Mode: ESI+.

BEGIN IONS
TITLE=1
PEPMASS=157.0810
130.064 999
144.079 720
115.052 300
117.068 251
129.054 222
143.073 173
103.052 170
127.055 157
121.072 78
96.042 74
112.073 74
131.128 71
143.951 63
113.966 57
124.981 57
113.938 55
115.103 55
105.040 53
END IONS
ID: Formula: undetermined. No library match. Elutes at 1.6 min.

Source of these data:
Species: Xenorhabdus
Instrument: impact
Preparation in this study: Bacterial culture extracts analysed by UPLC-HRMS on a Bruker impact QTOF instrument.
Data set: Xenorhabdus Photorhabdus GoetheUni
Accession: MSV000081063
